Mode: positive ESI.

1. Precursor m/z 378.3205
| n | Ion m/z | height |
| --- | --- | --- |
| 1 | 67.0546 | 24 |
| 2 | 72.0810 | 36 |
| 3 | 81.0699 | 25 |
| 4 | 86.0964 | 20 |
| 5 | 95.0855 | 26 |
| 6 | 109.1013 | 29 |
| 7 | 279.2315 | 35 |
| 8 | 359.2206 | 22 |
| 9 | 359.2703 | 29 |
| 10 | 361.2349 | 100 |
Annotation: Ion formula probably C20H44NO5+. A better scan would help confirm this. (p = 0.76). tR 3.7 min.
Annotated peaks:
  67.0546 C5H7+
  81.0699 C6H9+
  95.0855 C7H11+
  109.1013 C8H13+
  279.2315 C18H31O2+ (loss of C2H13NO3)

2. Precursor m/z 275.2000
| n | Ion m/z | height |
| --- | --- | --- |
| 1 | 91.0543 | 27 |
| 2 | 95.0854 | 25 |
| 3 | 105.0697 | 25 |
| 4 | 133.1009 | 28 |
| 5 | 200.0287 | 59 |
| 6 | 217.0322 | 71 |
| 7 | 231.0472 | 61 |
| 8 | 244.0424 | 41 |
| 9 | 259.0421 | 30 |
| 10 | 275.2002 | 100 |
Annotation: Ion formula C18H27O2+; adduct and structure open. tR 3.7 min.

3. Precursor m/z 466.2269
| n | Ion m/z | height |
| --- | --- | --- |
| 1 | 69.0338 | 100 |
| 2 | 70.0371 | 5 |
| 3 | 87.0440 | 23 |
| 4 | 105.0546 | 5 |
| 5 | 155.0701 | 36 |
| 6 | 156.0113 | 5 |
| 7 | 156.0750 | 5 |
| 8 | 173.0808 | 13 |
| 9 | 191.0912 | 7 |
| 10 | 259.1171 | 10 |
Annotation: Tentatively CC(O)CC(=O)OC(C)CC(=O)OC(C)CC(=O)OC(C)CC(=O)OC(C)CC(=O)O (C20H32O11, [M+NH4]+). (p = 0.67). tR 3.7 min.
Ranked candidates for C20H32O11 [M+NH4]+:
  CC(O)CC(=O)OC(C)CC(=O)OC(C)CC(=O)OC(C)CC(=O)OC(C)CC(=O)O, p=67%
  not listed, p=33%
Annotated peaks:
  69.0338 C4H5O+
  87.0440 C4H7O2+
  105.0546 C4H9O3+
  155.0701 C8H11O3+
  173.0808 C8H13O4+
  191.0912 C8H15O5+
  259.1171 C12H19O6+

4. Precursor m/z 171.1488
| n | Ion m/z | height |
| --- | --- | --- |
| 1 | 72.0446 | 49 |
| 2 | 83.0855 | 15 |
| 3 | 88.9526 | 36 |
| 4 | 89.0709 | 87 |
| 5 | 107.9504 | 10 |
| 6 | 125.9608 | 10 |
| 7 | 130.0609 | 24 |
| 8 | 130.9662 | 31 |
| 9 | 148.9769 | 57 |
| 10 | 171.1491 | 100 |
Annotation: Ion formula C9H19N2O+; adduct and structure open. tR 3.5 min.

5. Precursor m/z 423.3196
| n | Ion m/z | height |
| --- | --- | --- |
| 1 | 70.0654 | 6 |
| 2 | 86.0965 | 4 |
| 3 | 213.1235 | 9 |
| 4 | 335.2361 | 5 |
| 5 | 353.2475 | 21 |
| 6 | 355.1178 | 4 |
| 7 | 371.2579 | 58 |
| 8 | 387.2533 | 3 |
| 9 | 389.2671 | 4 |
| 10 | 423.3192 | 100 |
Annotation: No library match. No formula scored well. Low-mass fragments fit 86.0965 C5H12N+, 70.0654 C4H8N+. tR 3.6 min.

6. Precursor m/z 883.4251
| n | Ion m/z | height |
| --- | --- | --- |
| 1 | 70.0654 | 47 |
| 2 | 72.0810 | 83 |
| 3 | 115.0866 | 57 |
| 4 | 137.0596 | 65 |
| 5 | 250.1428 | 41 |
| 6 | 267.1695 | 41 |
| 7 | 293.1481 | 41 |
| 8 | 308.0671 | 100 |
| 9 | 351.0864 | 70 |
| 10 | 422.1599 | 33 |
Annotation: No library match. No formula scored well. Low-mass fragments fit 115.0866 C5H11N2O+, 72.0810 C4H10N+, 70.0654 C4H8N+. Possible markers: 70.0654 (proline immonium). tR 3.7 min.

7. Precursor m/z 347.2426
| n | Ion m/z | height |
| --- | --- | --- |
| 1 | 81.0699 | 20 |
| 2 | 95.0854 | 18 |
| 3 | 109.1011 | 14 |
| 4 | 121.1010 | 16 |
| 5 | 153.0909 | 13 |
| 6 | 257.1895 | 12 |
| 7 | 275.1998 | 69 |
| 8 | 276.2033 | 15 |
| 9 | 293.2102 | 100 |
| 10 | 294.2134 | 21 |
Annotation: Likely formula C18H34O6 ([M+H]+, ion C18H35O6+). (p = 1.00). tR 3.7 min.
Ranked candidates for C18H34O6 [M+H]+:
  Phloionic acid, O=C(O)CCCCCCCC(O)C(O)CCCCCCCC(=O)O, p=30%
  not listed, p=70%
Annotated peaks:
  81.0699 C6H9+
  95.0854 C7H11+
  109.1011 C8H13+
  121.1010 C9H13+
  153.0909 C9H13O2+ (loss of C9H22O4)
  257.1895 C18H25O+ (loss of H10O5)
  275.1998 C18H27O2+ (loss of H8O4)
  293.2102 C18H29O3+ (loss of 3 H2O)

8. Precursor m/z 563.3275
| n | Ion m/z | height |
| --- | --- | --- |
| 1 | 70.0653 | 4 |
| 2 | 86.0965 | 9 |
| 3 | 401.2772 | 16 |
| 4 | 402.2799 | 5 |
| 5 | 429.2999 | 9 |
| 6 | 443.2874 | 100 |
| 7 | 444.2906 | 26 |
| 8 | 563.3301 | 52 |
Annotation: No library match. No formula scored well. Neutral losses: C6H10O5 to 401.2772. Low-mass fragments fit 86.0965 C5H12N+. tR 3.8 min.

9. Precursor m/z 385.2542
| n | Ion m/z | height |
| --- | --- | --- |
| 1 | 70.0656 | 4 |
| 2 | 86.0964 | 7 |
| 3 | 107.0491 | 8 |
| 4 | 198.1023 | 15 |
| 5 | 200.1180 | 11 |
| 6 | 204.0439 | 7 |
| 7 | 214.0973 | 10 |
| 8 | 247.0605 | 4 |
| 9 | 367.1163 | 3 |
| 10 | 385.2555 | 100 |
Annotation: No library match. No formula scored well. Low-mass fragments fit 107.0491 C7H7O+, 86.0964 C5H12N+, 70.0656 C4H8N+. Possible markers: 86.0964 (leucine or isoleucine immonium), 70.0656 (proline immonium). tR 3.6 min.

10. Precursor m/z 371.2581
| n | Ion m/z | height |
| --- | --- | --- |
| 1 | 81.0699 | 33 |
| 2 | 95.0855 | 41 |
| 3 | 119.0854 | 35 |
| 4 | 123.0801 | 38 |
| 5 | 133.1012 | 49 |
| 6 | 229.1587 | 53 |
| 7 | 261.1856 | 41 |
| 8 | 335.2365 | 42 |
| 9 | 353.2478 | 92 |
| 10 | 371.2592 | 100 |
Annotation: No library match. No formula scored well. Neutral losses: H2O to 353.2478, 2 H2O to 335.2365. Low-mass fragments fit 133.1012 C10H13+, 119.0854 C9H11+, 95.0855 C7H11+, 81.0699 C6H9+. tR 3.6 min.

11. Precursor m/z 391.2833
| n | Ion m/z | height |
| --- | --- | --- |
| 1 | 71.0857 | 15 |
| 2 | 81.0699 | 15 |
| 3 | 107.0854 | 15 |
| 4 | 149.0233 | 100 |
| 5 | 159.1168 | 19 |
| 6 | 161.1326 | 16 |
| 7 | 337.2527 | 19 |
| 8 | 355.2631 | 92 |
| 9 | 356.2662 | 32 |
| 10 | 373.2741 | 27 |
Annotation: [M+H-H2O]+ of C24H40O5; a weak lead is cholic acid, CC(CCC(=O)O)C1CCC2C3C(O)CC4CC(O)CCC4(C)C3CC(O)C12C or something close to it. (p = 0.61). tR 3.8 min.
Ranked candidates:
  3alpha,12beta-Dihydroxy-5beta-chol-9(11)-en-24-oic Acid, CC(CCC(=O)O)C1CCC2C3CCC4CC(O)CCC4(C)C3=CC(O)C12C as [M+H]+, p=14%
  3beta-Hydroxy-11-oxo-5beta-cholan-24-oic Acid, CC(CCC(=O)O)C1CCC2C3CCC4CC(O)CCC4(C)C3C(=O)CC12C as [M+H]+, p=4%
  CC(CCC(=O)O)C1CCC2C3C(O)CC4CC(O)CCC4(C)C3C(O)CC12C as [M+H-H2O]+, p=4%
  cholic acid, CC(CCC(=O)O)C1CCC2C3C(O)CC4CC(O)CCC4(C)C3CC(O)C12C as [M+H-H2O]+, p=3%
  not listed, p=75%
Annotated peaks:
  71.0857 C5H11+
  81.0699 C6H9+
  107.0854 C8H11+
  149.0233 C8H5O3+
  159.1168 C12H15+
  161.1326 C12H17+
  337.2527 C24H33O+ (loss of 3 H2O)
  355.2631 C24H35O2+ (loss of 2 H2O)
  373.2741 C24H37O3+ (loss of H2O)

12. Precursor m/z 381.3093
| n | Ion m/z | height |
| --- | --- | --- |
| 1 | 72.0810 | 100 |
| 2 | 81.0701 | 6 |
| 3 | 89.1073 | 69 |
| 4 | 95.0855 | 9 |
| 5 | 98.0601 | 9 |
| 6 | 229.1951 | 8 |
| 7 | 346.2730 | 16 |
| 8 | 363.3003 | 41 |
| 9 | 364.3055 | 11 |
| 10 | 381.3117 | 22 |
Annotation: Likely formula C22H40N2O3 ([M+H]+, ion C22H41N2O3+). (p = 0.82). tR 3.5 min.
Ranked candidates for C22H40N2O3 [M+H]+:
  CCCCCC(O)C=CC1CCC(=O)C1CCCCC(=O)NCCCCN (in silico), p=11%
  not listed, p=89%
Annotated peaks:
  72.0810 C4H10N+
  81.0701 C6H9+
  89.1073 C4H13N2+
  95.0855 C7H11+
  98.0601 C5H8NO+
  346.2730 C22H36NO2+ (loss of H2O + NH3)
  363.3003 C22H39N2O2+ (loss of H2O)
  381.3117 precursor

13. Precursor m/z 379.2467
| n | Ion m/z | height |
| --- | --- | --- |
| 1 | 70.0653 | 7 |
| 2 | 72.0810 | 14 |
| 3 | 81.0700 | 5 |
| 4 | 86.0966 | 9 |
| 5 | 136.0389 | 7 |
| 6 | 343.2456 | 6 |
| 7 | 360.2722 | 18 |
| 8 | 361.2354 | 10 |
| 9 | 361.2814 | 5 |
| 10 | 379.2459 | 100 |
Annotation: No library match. No formula scored well. Neutral losses: H2O to 361.2354. Low-mass fragments fit 86.0966 C5H12N+, 81.0700 C6H9+, 72.0810 C4H10N+, 70.0653 C4H8N+. Possible markers: 86.0966 (leucine or isoleucine immonium), 70.0653 (proline immonium). tR 3.6 min.

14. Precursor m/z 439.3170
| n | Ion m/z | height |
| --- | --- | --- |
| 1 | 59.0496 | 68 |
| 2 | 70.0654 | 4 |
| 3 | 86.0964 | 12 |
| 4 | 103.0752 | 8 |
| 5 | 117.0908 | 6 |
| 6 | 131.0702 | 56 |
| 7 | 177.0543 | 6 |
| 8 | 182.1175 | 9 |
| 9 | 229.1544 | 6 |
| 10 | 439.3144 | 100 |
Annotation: Ion formula probably C24H43N2O5+. Another ion of the same compound would help confirm this. (p = 0.63). tR 3.6 min.
Annotated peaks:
  59.0496 C3H7O+
  70.0654 C4H8N+
  86.0964 C5H12N+
  103.0752 C5H11O2+
  117.0908 C6H13O2+
  131.0702 C6H11O3+
  177.0543 C10H9O3+
  182.1175 C10H16NO2+
  229.1544 C11H21N2O3+
  439.3144 precursor

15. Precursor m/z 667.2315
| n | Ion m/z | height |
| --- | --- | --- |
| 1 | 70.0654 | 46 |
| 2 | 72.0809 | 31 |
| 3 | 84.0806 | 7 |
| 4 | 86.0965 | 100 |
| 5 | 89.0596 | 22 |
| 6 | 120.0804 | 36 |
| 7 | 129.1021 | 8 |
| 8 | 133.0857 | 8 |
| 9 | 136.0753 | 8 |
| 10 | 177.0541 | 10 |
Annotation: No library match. No formula scored well. Low-mass fragments fit 133.0857 C6H13O3+, 89.0596 C4H9O2+, 86.0965 C5H12N+, 84.0806 C5H10N+, 72.0809 C4H10N+, 70.0654 C4H8N+. Possible markers: 89.0596 (polyethylene glycol unit), 86.0965 (leucine or isoleucine immonium), 70.0654 (proline immonium). tR 3.5 min.

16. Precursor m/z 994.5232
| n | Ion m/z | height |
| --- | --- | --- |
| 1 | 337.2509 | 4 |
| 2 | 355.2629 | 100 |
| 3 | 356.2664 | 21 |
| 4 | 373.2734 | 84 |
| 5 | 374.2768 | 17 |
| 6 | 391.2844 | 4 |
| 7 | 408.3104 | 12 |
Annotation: Ion formula probably C48H84NO16S2+. Another ion of the same compound would help confirm this. (p = 0.86). tR 3.7 min.
Annotated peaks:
  337.2509 C24H33O+
  355.2629 C24H35O2+
  373.2734 C24H37O3+
  391.2844 C24H39O4+
  408.3104 C24H42NO4+

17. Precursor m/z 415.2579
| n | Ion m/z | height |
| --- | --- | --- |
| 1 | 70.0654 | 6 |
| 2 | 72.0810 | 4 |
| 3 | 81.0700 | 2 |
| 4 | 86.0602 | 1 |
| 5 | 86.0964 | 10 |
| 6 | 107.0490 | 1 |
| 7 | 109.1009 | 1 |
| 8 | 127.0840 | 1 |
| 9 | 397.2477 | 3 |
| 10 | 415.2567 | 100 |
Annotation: Ion formula probably C24H35N2O4+. (p = 0.78). tR 3.6 min.
Annotated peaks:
  70.0654 C4H8N+
  72.0810 C4H10N+
  81.0700 C6H9+
  86.0602 C4H8NO+
  86.0964 C5H12N+
  107.0490 C7H7O+
  109.1009 C8H13+
  397.2477 C24H33N2O3+ (loss of H2O)
  415.2567 precursor

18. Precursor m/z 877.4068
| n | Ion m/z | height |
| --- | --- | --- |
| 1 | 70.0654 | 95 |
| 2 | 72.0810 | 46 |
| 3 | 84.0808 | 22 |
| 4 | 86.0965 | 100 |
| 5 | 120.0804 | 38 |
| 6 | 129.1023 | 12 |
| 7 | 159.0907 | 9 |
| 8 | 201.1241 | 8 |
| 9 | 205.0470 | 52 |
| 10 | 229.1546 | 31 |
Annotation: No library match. No formula scored well. Low-mass fragments fit 86.0965 C5H12N+, 84.0808 C5H10N+, 72.0810 C4H10N+, 70.0654 C4H8N+. Possible markers: 86.0965 (leucine or isoleucine immonium), 84.0808 (lysine or pipecolate immonium), 70.0654 (proline immonium). tR 3.6 min.

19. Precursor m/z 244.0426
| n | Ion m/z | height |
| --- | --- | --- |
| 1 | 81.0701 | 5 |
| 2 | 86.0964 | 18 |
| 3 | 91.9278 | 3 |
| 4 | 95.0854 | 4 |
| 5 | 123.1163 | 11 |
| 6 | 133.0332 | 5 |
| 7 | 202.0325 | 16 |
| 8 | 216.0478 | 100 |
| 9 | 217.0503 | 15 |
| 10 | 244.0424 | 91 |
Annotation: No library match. Tentative formulas, best first: C13H10NO2S+ 0.54; C7H11NNaO7+ 0.14. The first would be C13H9NO2S as [M+H]+. Assuming C13H10NO2S+: main product ions: 216.0478 C12H10NOS+, 202.0325 C11H8NOS+. Neutral losses: CO to 216.0478, C2H2O to 202.0325. tR 3.6 min.

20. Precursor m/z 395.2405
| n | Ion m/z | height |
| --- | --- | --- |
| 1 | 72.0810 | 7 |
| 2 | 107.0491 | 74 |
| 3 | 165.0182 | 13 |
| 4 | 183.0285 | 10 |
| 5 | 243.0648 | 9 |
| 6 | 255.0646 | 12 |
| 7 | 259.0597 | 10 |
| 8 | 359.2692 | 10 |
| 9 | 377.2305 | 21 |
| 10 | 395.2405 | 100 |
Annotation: Likely formula C20H36O6 ([M+Na]+, ion C20H36NaO6+). A better scan would help confirm this. (p = 0.80). tR 3.6 min.
Annotated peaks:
  107.0491 C7H7O+
  377.2305 C20H34NaO5+ (loss of H2O)
  395.2405 precursor

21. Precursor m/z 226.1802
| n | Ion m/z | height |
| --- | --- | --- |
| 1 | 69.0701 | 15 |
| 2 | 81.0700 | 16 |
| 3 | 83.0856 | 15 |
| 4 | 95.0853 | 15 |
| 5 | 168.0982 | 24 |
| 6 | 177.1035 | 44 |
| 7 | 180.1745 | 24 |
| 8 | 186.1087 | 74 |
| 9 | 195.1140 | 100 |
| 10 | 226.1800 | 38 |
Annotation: Ion formula probably C13H24NO2+. Much of the strong signal is not assigned to this ion. tR 3.7 min.

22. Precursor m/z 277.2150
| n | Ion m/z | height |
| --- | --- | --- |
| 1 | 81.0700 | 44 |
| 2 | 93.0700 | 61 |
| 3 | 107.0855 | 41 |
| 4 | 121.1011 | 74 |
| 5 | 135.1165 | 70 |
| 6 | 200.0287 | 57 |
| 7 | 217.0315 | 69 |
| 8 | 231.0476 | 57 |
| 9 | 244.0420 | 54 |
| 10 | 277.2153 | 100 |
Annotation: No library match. No formula scored well. Low-mass fragments fit 135.1165 C10H15+, 121.1011 C9H13+, 107.0855 C8H11+, 93.0700 C7H9+, 81.0700 C6H9+. tR 3.6 min.

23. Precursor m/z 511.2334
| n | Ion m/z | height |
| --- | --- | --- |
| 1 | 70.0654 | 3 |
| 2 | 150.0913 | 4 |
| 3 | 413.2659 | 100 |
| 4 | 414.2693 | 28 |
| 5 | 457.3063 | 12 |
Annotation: Likely formula C24H40O8S ([M+Na]+, ion C24H40NaO8S+). A better scan would help confirm this. (p = 0.91). tR 3.8 min.
Annotated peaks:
  413.2659 C24H38NaO4+ (loss of H2O4S)

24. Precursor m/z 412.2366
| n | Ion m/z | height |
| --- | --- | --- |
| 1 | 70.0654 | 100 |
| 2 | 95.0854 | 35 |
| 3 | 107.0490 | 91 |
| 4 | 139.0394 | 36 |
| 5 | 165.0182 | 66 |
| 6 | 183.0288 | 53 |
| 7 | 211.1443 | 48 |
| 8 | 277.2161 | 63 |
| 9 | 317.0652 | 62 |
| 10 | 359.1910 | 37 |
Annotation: Ion formula probably C18H38NO7S+. A better scan would help confirm this. (p = 0.66). tR 3.6 min.
Annotated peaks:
  95.0854 C7H11+
  107.0490 C7H7O+
  139.0394 C7H7O3+
  165.0182 C8H5O4+
  183.0288 C8H7O5+

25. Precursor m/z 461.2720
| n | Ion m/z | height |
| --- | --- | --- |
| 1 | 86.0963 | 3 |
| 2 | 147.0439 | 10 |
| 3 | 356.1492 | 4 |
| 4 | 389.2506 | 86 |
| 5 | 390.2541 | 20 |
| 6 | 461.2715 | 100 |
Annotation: [M+Na]+ of C21H42O9; a weak lead is CCCCCCOCCOCCOCCOCCOCCOCCOCCC(=O)O or something close to it. (p = 0.51). tR 3.7 min.
Ranked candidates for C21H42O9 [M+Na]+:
  CCCCCCOCCOCCOCCOCCOCCOCCOCCC(=O)O, p=38%
  CC(O)COC(C)COC(C)COC(C)COC(C)COC(C)COCCC(=O)O, p=17%
  CC(O)COC(C)COC(C)COC(C)COC(C)COC(C)COC(C)C(=O)O (in silico), p=3%
  not listed, p=42%
Annotated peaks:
  147.0439 C9H7O2+
  389.2506 C18H38NaO7+ (loss of C3H4O2)
  461.2715 precursor

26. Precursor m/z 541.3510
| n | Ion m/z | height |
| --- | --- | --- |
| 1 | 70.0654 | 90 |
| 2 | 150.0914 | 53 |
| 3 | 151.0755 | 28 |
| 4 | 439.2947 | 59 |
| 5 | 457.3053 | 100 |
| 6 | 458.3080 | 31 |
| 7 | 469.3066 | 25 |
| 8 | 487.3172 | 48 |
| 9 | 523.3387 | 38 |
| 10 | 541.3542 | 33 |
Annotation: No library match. No formula scored well. Low-mass fragments fit 150.0914 C9H12NO+, 70.0654 C4H8N+. Possible markers: 70.0654 (proline immonium). tR 3.8 min.

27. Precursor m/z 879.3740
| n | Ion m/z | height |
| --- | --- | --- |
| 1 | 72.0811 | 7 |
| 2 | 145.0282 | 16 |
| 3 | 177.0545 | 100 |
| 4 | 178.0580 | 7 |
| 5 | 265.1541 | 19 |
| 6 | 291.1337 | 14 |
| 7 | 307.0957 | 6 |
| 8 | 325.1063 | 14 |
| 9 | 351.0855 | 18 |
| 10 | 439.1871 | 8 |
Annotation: Ion formula probably C48H55N4O12+. (p = 0.89). tR 3.8 min.
Annotated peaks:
  72.0811 C4H10N+
  145.0282 C9H5O2+
  177.0545 C10H9O3+
  265.1541 C14H21N2O3+
  291.1337 C15H19N2O4+
  307.0957 C19H15O4+
  325.1063 C19H17O5+
  439.1871 C24H27N2O6+

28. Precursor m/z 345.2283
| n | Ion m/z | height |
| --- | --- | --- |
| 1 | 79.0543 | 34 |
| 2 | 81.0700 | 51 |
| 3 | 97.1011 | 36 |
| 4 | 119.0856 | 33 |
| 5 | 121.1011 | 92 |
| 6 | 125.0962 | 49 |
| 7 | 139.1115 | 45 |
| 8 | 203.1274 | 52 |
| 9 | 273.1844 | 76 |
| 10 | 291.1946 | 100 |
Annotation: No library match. No formula scored well. Low-mass fragments fit 139.1115 C9H15O+, 125.0962 C8H13O+, 121.1011 C9H13+, 119.0856 C9H11+, 97.1011 C7H13+, 81.0700 C6H9+, 79.0543 C6H7+. tR 3.5 min.

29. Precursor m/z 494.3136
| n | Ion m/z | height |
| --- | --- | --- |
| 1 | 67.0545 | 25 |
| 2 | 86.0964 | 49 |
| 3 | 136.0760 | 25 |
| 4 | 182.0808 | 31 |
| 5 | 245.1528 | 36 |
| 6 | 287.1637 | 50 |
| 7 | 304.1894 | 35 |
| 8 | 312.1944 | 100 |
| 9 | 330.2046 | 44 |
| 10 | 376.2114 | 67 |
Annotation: Likely formula C27H43NO7 ([M+H]+, ion C27H44NO7+). (p = 0.71). tR 3.6 min.
Annotated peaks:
  67.0545 C5H7+
  86.0964 C5H12N+
  182.0808 C9H12NO3+
  245.1528 C16H21O2+
  287.1637 C18H23O3+
  304.1894 C18H26NO3+ (loss of C9H18O4)
  312.1944 C17H28O5+•
  330.2046 C20H28NO3+ (loss of C7H16O4)
  376.2114 C21H30NO5+ (loss of C6H14O2)

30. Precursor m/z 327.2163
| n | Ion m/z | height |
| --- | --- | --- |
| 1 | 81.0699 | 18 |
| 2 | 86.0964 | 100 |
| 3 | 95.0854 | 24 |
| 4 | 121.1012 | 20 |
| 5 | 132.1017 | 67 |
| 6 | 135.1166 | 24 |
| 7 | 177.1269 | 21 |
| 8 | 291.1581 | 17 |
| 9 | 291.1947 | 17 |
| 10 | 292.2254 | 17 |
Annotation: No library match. No formula scored well. Neutral losses: 2 H2O to 291.1947. Low-mass fragments fit 135.1166 C10H15+, 132.1017 C6H14NO2+, 121.1012 C9H13+, 95.0854 C7H11+, 86.0964 C5H12N+, 81.0699 C6H9+. Possible markers: 86.0964 (leucine or isoleucine immonium). tR 3.5 min.

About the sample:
Organism or sample type: Mus musculus
MS platform: Q Exactive
This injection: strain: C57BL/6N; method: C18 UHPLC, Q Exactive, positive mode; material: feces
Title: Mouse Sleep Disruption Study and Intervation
